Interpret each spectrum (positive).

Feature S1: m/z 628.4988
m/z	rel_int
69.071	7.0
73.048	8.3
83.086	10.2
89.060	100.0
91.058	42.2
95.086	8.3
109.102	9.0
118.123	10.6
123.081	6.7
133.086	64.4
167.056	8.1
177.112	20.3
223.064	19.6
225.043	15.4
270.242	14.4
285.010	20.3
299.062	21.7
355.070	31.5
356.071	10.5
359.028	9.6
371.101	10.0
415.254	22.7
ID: Ion C32H70NO10+, likely [M+NH4]+ of C32H66O10; structure open. Likely class: Organooxygen compounds. This scan alone may not settle the call. Confidence 0.87. Retention time: 11.9 min.
Chance of each structure for C32H66O10 [M+NH4]+: CCCCCCCCCCCCCCOCCOCCOCCOCCOCCOCCOCCOCCOCCO: 0.40; not listed: 0.60

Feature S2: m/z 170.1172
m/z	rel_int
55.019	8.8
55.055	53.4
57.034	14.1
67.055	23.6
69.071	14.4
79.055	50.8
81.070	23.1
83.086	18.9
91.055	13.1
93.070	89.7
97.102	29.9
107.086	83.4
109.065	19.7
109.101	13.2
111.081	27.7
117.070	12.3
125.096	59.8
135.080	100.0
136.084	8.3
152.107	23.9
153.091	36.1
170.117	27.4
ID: The ion is C9H16NO2+. Confidence 1.00. Retention time: 11.8 min.

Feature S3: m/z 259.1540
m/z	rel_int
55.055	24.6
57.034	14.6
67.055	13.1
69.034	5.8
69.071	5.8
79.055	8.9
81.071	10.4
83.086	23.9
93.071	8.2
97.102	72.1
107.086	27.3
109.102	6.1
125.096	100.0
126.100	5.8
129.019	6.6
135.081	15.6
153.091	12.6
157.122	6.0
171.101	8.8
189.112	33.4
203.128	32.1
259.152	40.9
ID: Ion C13H23O5+, likely [M+H]+ of C13H22O5; structure open. Confidence 0.87. Retention time: 11.6 min.
Chance of each structure for C13H22O5 [M+H]+: COC(=O)CCCCCCCC(=O)OCC1CO1 (in silico): 0.05; 9-[(3-methyloxiran-2-yl)methoxy]-9-oxononanoic acid, CC1OC1COC(=O)CCCCCCCC(=O)O: 0.04; 10-(oxiran-2-ylmethoxy)-10-oxodecanoic acid, O=C(O)CCCCCCCCC(=O)OCC1CO1: 0.03; not listed: 0.88

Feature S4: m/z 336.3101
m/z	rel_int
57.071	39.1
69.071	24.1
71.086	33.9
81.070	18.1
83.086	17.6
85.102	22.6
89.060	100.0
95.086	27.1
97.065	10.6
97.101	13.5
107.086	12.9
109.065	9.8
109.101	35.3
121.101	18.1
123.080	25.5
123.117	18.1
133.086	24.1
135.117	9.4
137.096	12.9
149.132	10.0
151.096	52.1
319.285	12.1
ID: [M+NH4]+ of C18H38O4; probably Triethylene Glycol Monododecyl Ether, CCCCCCCCCCCCOCCOCCOCCO or a near isomer. Confidence 0.76. Retention time: 11.9 min.
Chance of each structure for C18H38O4 [M+NH4]+: Triethylene Glycol Monododecyl Ether, CCCCCCCCCCCCOCCOCCOCCO: 0.47; not listed: 0.53

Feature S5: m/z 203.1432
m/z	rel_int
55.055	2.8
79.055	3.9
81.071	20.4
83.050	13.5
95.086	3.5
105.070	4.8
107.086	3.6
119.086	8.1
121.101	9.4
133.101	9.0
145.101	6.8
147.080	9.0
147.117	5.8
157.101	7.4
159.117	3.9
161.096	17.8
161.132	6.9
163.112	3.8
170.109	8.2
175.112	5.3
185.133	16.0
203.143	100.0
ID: The ion is C14H19O+. This scan alone may not settle the call. Confidence 0.91. Retention time: 11.6 min.

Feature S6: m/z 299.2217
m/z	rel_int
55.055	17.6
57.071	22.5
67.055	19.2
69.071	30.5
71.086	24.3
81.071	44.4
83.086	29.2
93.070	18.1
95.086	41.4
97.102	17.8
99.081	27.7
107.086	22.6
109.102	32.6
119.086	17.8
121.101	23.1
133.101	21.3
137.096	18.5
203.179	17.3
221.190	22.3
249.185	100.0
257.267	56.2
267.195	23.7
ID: The ion is C17H31O4+. Confidence 1.00. Retention time: 11.5 min.

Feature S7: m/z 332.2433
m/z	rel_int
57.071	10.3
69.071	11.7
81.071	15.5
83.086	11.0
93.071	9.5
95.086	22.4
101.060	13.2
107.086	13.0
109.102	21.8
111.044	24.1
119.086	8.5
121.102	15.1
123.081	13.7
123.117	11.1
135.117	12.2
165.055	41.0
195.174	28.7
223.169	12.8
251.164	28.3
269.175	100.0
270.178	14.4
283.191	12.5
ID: Ion C17H34NO5+, likely [M+NH4]+ of C17H30O5; structure open. Confidence 0.85. Retention time: 11.5 min.

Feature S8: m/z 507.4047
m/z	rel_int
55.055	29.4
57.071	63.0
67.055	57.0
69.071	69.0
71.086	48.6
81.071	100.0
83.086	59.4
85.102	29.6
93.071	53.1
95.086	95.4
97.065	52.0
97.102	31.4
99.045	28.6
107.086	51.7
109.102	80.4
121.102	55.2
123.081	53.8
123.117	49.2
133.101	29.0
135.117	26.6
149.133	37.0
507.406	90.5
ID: Best ion formula, uncertain: C31H55O5+. Retention time: 11.7 min.

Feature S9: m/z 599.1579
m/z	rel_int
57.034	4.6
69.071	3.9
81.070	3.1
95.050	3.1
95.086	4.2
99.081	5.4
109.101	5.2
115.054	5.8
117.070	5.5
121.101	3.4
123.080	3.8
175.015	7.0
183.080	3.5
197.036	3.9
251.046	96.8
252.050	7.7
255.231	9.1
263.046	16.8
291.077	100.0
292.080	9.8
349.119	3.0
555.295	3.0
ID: Candidate ion formulas, none certain: C25H31N2O13S+ (score 0.12, explains 95%). Fragments with one fitting formula: 117.070 C9H9+, 115.054 C9H7+, 109.101 C8H13+. Retention time: 11.8 min.

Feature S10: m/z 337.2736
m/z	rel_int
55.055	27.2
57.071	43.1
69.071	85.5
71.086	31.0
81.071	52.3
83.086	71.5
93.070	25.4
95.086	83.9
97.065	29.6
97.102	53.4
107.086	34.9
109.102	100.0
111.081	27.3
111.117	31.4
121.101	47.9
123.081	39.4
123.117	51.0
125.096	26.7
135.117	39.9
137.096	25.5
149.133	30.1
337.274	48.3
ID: Best ion formula, uncertain: C21H37O3+. Confidence 0.80. Retention time: 11.8 min.

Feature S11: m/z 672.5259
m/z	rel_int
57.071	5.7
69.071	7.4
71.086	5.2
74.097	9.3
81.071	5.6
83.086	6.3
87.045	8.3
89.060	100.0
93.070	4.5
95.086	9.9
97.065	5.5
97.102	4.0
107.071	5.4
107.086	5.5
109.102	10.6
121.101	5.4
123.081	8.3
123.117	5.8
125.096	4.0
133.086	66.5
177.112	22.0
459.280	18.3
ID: Ion C34H74NO11+, likely [M+NH4]+ of C34H70O11; structure open. This scan alone may not settle the call. Confidence 0.75. Retention time: 11.8 min.
Chance of each structure for C34H70O11 [M+NH4]+: CCCCCCCCCCCCCCOCCOCCOCCOCCOCCOCCOCCOCCOCCOCCO: 0.20; CCCCCCCCCCCCC(C)OCCOCCOCCOCCOCCOCCOCCOCCOCCOCCO (in silico): 0.04; not listed: 0.76

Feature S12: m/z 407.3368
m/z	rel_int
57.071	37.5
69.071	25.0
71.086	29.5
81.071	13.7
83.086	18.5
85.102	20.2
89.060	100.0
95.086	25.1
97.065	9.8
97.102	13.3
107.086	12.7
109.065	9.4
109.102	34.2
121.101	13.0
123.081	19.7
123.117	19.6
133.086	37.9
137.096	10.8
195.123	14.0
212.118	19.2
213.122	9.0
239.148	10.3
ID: [M+H]+ of C22H46O6; a weak lead is Laureth-5, CCCCCCCCCCCCOCCOCCOCCOCCOCCO or something close to it. Likely class: Organooxygen compounds. Confidence 0.53. Retention time: 11.6 min.
Chance of each structure for C22H46O6 [M+H]+: Laureth-5, CCCCCCCCCCCCOCCOCCOCCOCCOCCO: 0.28; not listed: 0.72

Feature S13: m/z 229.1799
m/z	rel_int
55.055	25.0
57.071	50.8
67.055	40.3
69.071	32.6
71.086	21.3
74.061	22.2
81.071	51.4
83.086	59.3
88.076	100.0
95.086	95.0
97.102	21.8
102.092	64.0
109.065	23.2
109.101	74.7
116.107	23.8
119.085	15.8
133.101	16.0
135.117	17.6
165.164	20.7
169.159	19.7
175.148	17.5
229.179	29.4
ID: The ion is C13H25O3+. Confidence 1.00. Retention time: 11.5 min.

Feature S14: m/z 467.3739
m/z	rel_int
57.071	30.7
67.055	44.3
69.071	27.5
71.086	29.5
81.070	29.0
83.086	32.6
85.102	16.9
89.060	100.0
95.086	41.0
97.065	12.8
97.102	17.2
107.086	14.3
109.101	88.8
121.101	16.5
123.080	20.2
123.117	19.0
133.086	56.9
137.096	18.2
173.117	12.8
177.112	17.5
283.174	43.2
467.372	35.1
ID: Best ion formula, uncertain: C28H51O5+. Retention time: 11.7 min.

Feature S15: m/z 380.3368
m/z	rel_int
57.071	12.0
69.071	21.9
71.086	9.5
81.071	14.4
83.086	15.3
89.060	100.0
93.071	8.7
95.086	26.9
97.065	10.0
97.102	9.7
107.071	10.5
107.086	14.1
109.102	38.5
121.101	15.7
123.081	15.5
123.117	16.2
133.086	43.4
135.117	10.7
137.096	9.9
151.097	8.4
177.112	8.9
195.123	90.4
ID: [M+NH4]+ of C20H42O5; a weak lead is 3,6,9,12-Tetraoxatetracosan-1-ol, CCCCCCCCCCCCOCCOCCOCCOCCO or something close to it. Likely class: Organooxygen compounds. Confidence 0.55. Retention time: 11.6 min.
Chance of each structure for C20H42O5 [M+NH4]+: 3,6,9,12-Tetraoxatetracosan-1-ol, CCCCCCCCCCCCOCCOCCOCCOCCO: 0.55; not listed: 0.45

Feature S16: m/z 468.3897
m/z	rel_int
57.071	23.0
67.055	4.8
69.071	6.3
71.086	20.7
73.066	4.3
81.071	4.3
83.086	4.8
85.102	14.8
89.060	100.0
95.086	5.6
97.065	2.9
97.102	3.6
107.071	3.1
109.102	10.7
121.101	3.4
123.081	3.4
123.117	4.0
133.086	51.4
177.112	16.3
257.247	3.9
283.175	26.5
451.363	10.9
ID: [M+NH4]+ of C24H50O7; a weak lead is Hexaethylene glycol monododecyl ether, CCCCCCCCCCCCOCCOCCOCCOCCOCCOCCO or something close to it. Likely class: Organooxygen compounds. Confidence 0.55. Retention time: 11.6 min.
Chance of each structure for C24H50O7 [M+NH4]+: Hexaethylene glycol monododecyl ether, CCCCCCCCCCCCOCCOCCOCCOCCOCCOCCO: 0.55; not listed: 0.45

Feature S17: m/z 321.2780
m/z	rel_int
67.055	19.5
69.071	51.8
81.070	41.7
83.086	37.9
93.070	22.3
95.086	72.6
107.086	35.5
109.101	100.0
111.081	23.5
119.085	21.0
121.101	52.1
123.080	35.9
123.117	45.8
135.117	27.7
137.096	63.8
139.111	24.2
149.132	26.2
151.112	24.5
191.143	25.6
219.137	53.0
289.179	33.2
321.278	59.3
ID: Fragments with one fitting formula: 123.117 C9H15+, 109.101 C8H13+, 95.086 C7H11+, 81.070 C6H9+, 69.071 C5H9+. Retention time: 11.7 min.

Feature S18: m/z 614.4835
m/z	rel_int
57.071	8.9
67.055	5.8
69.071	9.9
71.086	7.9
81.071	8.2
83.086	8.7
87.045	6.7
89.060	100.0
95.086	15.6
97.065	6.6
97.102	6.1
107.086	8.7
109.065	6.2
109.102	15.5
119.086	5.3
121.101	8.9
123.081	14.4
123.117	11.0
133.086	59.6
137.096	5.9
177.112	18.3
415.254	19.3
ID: Ion C31H68NO10+, likely [M+NH4]+ of C31H64O10; structure open. Likely class: Organooxygen compounds. This scan alone may not settle the call. Confidence 0.75. Retention time: 11.8 min.
Chance of each structure for C31H64O10 [M+NH4]+: CCCCCCCCCCCCCOCCOCCOCCOCCOCCOCCOCCOCCOCCO: 0.27; CCCCCCCOCCOCCOCCOCCOCCOCCOCCOCCOCCOCCCCCC: 0.03; CCCCCCCCCCC(C)COCCOCCOCCOCCOCCOCCOCCOCCOCCO: 0.03; not listed: 0.67

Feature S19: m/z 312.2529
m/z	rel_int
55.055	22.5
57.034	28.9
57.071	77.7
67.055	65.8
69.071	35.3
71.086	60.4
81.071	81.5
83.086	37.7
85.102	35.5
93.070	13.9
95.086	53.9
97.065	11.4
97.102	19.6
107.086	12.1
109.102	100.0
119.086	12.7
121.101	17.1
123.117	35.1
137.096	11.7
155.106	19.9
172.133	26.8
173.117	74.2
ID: Ion C18H34NO3+, likely [M+NH4]+ of C18H30O3; structure open. Confidence 0.77. Retention time: 11.6 min.

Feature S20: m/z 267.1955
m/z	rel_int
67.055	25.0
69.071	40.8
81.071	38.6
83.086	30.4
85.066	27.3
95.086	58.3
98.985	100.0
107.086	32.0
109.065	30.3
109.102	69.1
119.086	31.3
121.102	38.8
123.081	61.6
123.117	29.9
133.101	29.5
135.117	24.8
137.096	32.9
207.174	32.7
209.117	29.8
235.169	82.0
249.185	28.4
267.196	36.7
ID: The ion is C16H27O3+. Confidence 1.00. Retention time: 11.7 min.

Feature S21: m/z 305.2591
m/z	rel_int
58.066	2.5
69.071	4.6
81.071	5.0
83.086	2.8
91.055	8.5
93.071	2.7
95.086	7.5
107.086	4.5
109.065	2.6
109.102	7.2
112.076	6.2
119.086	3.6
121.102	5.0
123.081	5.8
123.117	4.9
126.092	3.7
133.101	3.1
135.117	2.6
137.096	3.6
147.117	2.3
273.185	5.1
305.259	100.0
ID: Candidate ion formulas, none certain: C19H33N2O+ (score 0.29, explains 95%). Fragments with one fitting formula: 123.117 C9H15+, 109.102 C8H13+, 95.086 C7H11+, 91.055 C7H7+, 81.071 C6H9+. Retention time: 11.9 min.

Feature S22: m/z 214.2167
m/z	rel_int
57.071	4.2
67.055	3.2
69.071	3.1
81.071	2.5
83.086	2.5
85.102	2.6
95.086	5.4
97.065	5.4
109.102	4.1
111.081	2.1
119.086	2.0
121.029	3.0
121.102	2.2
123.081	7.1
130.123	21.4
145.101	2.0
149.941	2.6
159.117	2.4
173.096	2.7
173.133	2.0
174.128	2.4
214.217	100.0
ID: Ion C13H28NO+, likely [M+H]+ of C13H27NO; structure open. Confidence 0.75. Retention time: 11.7 min.

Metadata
Source given for the study: environmental samples
Sample: extract: PPL solid-phase extraction; material: algae extract 45% in marine DOM; method: laboratory 12
Data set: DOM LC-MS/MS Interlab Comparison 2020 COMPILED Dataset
